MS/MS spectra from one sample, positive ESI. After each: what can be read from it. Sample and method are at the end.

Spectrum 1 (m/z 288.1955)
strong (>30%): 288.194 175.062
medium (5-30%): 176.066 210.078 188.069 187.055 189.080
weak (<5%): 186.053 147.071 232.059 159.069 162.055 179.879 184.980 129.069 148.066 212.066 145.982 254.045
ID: Ion formula C18H26NO2+; adduct and structure open. Likely class: Quinolines and derivatives. A better scan would help confirm this. Retention 9.7 min.
Peak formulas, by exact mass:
288.194 = precursor
188.069 = C11H10NO2+
175.062 = C10H9NO2+•
162.055 = C9H8NO2+
129.069 = C10H9+

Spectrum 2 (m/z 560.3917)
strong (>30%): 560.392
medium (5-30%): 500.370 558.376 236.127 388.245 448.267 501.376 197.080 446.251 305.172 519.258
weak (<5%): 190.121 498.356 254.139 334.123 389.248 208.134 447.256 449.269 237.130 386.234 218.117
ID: Ion C31H55NNaO6+, likely [M+Na]+ of C31H55NO6; structure open. Retention 9.7 min.
Peak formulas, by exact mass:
560.392 = precursor
500.370 = C29H51NNaO4+
448.267 = C23H39NNaO6+
446.251 = C23H37NNaO6+
388.245 = C21H35NNaO4+
334.123 = C15H21NNaO6+
305.172 = C16H26NaO4+
254.139 = C13H20NO4+
236.127 = C13H18NO3+
218.117 = C13H16NO2+
208.134 = C12H18NO2+
197.080 = C10H13O4+

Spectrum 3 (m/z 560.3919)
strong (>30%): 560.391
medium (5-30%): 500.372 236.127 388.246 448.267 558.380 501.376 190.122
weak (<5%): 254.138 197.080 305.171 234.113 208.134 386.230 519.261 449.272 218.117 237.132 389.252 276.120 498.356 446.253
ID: Ion C31H55NNaO6+, likely [M+Na]+ of C31H55NO6; structure open. Retention 9.8 min.
Peak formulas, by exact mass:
560.391 = precursor
448.267 = C23H39NNaO6+
388.246 = C21H35NNaO4+
386.230 = C21H33NNaO4+
305.171 = C16H26NaO4+
276.120 = C13H19NNaO4+
254.138 = C13H20NO4+
236.127 = C13H18NO3+
234.113 = C13H16NO3+
218.117 = C13H16NO2+
208.134 = C12H18NO2+
197.080 = C10H13O4+
190.122 = C12H16NO+

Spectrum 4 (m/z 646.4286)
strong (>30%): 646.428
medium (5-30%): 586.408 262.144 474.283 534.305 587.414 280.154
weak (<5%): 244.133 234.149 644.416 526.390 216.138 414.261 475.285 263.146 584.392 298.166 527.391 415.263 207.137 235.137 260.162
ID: Best ion formula, uncertain: C35H61NNaO8+. Retention 9.8 min.
Peak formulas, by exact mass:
646.428 = precursor
534.305 = C27H45NNaO8+
526.390 = C33H52NO4+
474.283 = C25H41NNaO6+
415.263 = C20H40NaO7+
414.261 = C23H37NNaO4+
298.166 = C15H24NO5+
280.154 = C15H22NO4+
262.144 = C15H20NO3+
244.133 = C15H18NO2+
234.149 = C14H20NO2+
216.138 = C14H18NO+
207.137 = C13H19O2+

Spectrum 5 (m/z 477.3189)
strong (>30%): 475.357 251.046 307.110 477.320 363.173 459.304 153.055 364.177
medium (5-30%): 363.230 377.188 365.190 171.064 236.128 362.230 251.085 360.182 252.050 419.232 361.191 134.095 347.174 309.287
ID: Best ion formula, uncertain: C26H46NaO6+. A better scan would help confirm this. Much of the strong signal is not assigned to this ion. Retention 9.8 min.

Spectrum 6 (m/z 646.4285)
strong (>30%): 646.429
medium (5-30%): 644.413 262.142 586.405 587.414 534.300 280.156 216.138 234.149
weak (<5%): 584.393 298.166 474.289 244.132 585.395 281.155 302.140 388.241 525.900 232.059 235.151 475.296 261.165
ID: Ion C35H61NNaO8+, likely [M+Na]+ of C35H61NO8; structure open. A better scan would help confirm this. Retention 9.8 min.
Peak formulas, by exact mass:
646.429 = precursor
586.405 = C33H57NNaO6+
585.395 = C33H56NNaO6+•
534.300 = C27H45NNaO8+
262.142 = C15H20NO3+
244.132 = C15H18NO2+
234.149 = C14H20NO2+
232.059 = C12H10NO4+
216.138 = C14H18NO+

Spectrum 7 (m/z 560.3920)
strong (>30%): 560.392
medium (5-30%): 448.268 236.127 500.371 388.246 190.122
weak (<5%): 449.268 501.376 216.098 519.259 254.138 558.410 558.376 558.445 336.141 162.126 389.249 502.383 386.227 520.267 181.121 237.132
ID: Ion C31H55NNaO6+, likely [M+Na]+ of C31H55NO6; structure open. Retention 9.8 min.
Peak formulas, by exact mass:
560.392 = precursor
502.383 = C29H53NNaO4+
500.371 = C29H51NNaO4+
448.268 = C23H39NNaO6+
388.246 = C21H35NNaO4+
386.227 = C21H33NNaO4+
336.141 = C15H23NNaO6+
254.138 = C13H20NO4+
236.127 = C13H18NO3+
216.098 = C11H15NNaO2+
190.122 = C12H16NO+
181.121 = C11H17O2+
162.126 = C9H17NNa+

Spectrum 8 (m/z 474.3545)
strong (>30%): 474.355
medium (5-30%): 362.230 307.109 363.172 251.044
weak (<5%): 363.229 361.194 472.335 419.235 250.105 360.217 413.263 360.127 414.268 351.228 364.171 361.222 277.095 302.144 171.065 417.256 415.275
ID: Best ion formula, uncertain: C29H48NO4+. Retention 9.9 min.

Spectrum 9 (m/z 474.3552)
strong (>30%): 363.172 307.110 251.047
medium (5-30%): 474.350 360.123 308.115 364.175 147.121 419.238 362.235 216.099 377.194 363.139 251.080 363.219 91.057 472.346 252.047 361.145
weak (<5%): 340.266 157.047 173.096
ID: Best ion formula, uncertain: C29H48NO4+. A better scan would help confirm this. Much of the strong signal is not assigned to this ion. Retention 9.9 min.

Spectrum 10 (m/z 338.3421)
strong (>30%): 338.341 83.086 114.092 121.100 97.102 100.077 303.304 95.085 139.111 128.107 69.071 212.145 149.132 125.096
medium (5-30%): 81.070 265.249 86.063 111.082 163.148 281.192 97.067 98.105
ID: Ion formula C22H44NO+; adduct and structure open. Likely class: Fatty Acyls. Retention 9.9 min.
Peak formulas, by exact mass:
338.341 = precursor
303.304 = C22H39+
163.148 = C12H19+
149.132 = C11H17+
139.111 = C9H15O+
128.107 = C7H14NO+
125.096 = C8H13O+
121.100 = C9H13+
114.092 = C6H12NO+
97.102 = C7H13+
95.085 = C7H11+
81.070 = C6H9+

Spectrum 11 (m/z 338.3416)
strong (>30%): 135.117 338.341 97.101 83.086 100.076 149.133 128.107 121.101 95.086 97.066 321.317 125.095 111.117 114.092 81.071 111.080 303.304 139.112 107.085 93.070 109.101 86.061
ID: Ion C22H44NO+, likely [M+H]+ of C22H43NO; structure open. Likely class: Fatty Acyls. Retention 10.0 min.
Peak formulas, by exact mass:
338.341 = precursor
303.304 = C22H39+
149.133 = C11H17+
139.112 = C9H15O+
135.117 = C10H15+
128.107 = C7H14NO+
125.095 = C8H13O+
121.101 = C9H13+
114.092 = C6H12NO+
111.117 = C8H15+
111.080 = C7H11O+
109.101 = C8H13+
107.085 = C8H11+
100.076 = C5H10NO+
97.101 = C7H13+
95.086 = C7H11+
93.070 = C7H9+
86.061 = C4H8NO+
83.086 = C6H11+

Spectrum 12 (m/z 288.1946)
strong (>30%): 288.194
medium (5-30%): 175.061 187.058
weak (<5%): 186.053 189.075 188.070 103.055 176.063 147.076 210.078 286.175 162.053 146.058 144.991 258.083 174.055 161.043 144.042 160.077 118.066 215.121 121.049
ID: Ion formula C18H26NO2+; adduct and structure open. Likely class: Quinolines and derivatives. A better scan would help confirm this. Retention 10.0 min.
Peak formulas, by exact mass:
288.194 = precursor
188.070 = C11H10NO2+
175.061 = C10H9NO2+•
174.055 = C10H8NO2+
118.066 = C8H8N+
103.055 = C8H7+

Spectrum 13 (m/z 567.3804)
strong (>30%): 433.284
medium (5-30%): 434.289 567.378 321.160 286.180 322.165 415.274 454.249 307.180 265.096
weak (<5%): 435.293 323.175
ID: Ion C34H51N2O5+, likely [M+H]+ of C34H50N2O5; structure open. Retention 10.0 min.
Peak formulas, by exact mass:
567.378 = precursor
433.284 = C28H37N2O2+
323.175 = C20H23N2O2+
321.160 = C20H21N2O2+
307.180 = C20H23N2O+
286.180 = C18H24NO2+
265.096 = C16H13N2O2+

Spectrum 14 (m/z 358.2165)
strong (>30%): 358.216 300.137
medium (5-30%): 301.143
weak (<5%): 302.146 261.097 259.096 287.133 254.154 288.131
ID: Ion C25H28NO+, likely [M+H]+ of C25H27NO; structure open. Retention 10.0 min.
Peak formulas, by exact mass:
358.216 = precursor
301.143 = C21H19NO+•
300.137 = C21H18NO+
254.154 = C17H20NO+

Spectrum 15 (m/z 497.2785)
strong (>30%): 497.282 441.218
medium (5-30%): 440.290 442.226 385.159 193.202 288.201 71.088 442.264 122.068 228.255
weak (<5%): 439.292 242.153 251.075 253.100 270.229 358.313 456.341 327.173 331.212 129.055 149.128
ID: [M+H]+ of C24H40N4O5S; best candidate, uncertain: Cc1c(C)c(S(=O)(=O)NC(N)=NCCCC(N)C(=O)OC(C)(C)C)c(C)c2c1OC(C)(C)CC2. A better scan would help confirm this. Retention 10.1 min.
Ranked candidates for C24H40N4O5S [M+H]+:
Cc1c(C)c(S(=O)(=O)NC(N)=NCCCC(N)C(=O)OC(C)(C)C)c(C)c2c1OC(C)(C)CC2: 51%
Cc1c(C)c(S(=O)(=O)NC(N)=NCCCCNC(=O)OC(C)(C)C)c(C)c2c1OC(C)(C)CC2: 4%
something else: 45%
Peak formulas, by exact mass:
497.282 = precursor
442.264 = C23H40NO5S+
442.226 = C20H34N4O5S+•
441.218 = C20H33N4O5S+
439.292 = C22H39N4O5+
331.212 = C18H27N4O2+
327.173 = C16H27N2O3S+
242.153 = C16H20NO+
149.128 = C6H17N2O2+
129.055 = C6H9O3+

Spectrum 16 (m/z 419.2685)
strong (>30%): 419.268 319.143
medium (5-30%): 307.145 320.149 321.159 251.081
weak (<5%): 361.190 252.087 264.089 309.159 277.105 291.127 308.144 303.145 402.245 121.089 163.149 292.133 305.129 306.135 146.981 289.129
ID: Best ion formula, uncertain: C27H35N2O2+. Retention 10.1 min.
Peak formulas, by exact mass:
419.268 = precursor
361.190 = C23H25N2O2+
321.159 = C20H21N2O2+
319.143 = C20H19N2O2+
309.159 = C19H21N2O2+
307.145 = C19H19N2O2+
305.129 = C19H17N2O2+
292.133 = C19H18NO2+
252.087 = C15H12N2O2+•
251.081 = C15H11N2O2+
163.149 = C12H19+

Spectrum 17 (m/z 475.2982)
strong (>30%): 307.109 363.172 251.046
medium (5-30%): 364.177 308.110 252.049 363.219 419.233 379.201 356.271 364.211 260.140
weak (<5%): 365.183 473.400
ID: Ion C28H44O4P+, likely [M+H]+ of C28H43O4P; structure open. Likely class: Organic phosphoric acids and derivatives. Retention 10.1 min.
Ranked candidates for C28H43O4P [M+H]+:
bis(2,4-ditert-butylphenyl) hydrogen phosphate, CC(C)(C)c1ccc(OP(=O)(O)Oc2ccc(C(C)(C)C)cc2C(C)(C)C)c(C(C)(C)C)c1: 30%
bis(2,6-ditert-butylphenyl) hydrogen phosphate, CC(C)(C)c1cccc(C(C)(C)C)c1OP(=O)(O)Oc1c(C(C)(C)C)cccc1C(C)(C)C: 7%
CC(C)(C)CC(C)(C)c1ccc(OP(=O)(O)Oc2ccc(C(C)(C)CC(C)(C)C)cc2)cc1: 4%
bis(3,5-ditert-butylphenyl) hydrogen phosphate, CC(C)(C)c1cc(OP(=O)(O)Oc2cc(C(C)(C)C)cc(C(C)(C)C)c2)cc(C(C)(C)C)c1: 3%
something else: 56%
Peak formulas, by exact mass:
419.233 = C24H36O4P+
379.201 = C21H32O4P+
363.172 = C20H28O4P+
307.109 = C16H20O4P+
251.046 = C12H12O4P+

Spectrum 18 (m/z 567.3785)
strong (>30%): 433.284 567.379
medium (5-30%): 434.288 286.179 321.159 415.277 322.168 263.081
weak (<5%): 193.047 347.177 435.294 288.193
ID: Ion C34H51N2O5+, likely [M+H]+ of C34H50N2O5; structure open. Retention 10.1 min.
Peak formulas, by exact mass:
567.379 = precursor
433.284 = C28H37N2O2+
321.159 = C20H21N2O2+
286.179 = C18H24NO2+
263.081 = C16H11N2O2+

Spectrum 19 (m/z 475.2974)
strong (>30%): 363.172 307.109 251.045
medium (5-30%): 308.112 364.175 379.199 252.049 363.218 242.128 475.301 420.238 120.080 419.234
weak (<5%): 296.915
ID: [M+H]+ of C28H43O4P; best candidate, uncertain: bis(2,4-ditert-butylphenyl) hydrogen phosphate, CC(C)(C)c1ccc(OP(=O)(O)Oc2ccc(C(C)(C)C)cc2C(C)(C)C)c(C(C)(C)C)c1. Likely class: Organic phosphoric acids and derivatives. Retention 10.1 min.
Ranked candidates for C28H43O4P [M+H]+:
bis(2,4-ditert-butylphenyl) hydrogen phosphate, CC(C)(C)c1ccc(OP(=O)(O)Oc2ccc(C(C)(C)C)cc2C(C)(C)C)c(C(C)(C)C)c1: 68%
something else: 32%
Peak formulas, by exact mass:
475.301 = precursor
419.234 = C24H36O4P+
363.172 = C20H28O4P+
307.109 = C16H20O4P+
251.045 = C12H12O4P+

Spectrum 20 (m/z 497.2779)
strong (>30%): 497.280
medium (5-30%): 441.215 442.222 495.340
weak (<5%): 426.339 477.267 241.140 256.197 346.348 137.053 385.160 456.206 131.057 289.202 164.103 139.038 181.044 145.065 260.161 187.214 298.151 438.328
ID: [M+H]+ of C24H40N4O5S; best candidate, uncertain: Cc1c(C)c(S(=O)(=O)NC(N)=NCCCC(N)C(=O)OC(C)(C)C)c(C)c2c1OC(C)(C)CC2. A better scan would help confirm this. Retention 10.1 min.
Ranked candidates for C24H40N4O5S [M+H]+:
Cc1c(C)c(S(=O)(=O)NC(N)=NCCCC(N)C(=O)OC(C)(C)C)c(C)c2c1OC(C)(C)CC2: 64%
something else: 36%
Peak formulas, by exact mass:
497.280 = precursor
442.222 = C20H34N4O5S+•
441.215 = C20H33N4O5S+
298.151 = C14H22N2O5+•
164.103 = C5H14N3O3+
145.065 = C10H9O+
139.038 = C7H7O3+

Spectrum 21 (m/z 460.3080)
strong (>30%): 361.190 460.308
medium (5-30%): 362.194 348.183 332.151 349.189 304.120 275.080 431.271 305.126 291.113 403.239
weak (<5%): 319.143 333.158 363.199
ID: Formula candidates: C24H46NO5S+ (score 0.19, explains 72%). Retention 10.1 min.

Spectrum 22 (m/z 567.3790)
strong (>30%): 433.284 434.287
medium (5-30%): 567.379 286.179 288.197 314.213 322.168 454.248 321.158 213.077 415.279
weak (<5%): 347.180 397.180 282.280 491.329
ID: Ion C34H51N2O5+, likely [M+H]+ of C34H50N2O5; structure open. Retention 10.1 min.
Peak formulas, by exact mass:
567.379 = precursor
433.284 = C28H37N2O2+
321.158 = C20H21N2O2+
314.213 = C20H28NO2+
288.197 = C18H26NO2+
286.179 = C18H24NO2+
282.280 = C18H36NO+

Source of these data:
Source: Pseudomonas aeruginosa
Acquired on: impact
Setting: static 24-well plate, 37 C
Medium: LB
Strain: PAO1
Time: 72 h
Dataset: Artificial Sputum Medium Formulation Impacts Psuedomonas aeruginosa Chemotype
Tags: artificial sputum medium, ASM, Biofilm
MassIVE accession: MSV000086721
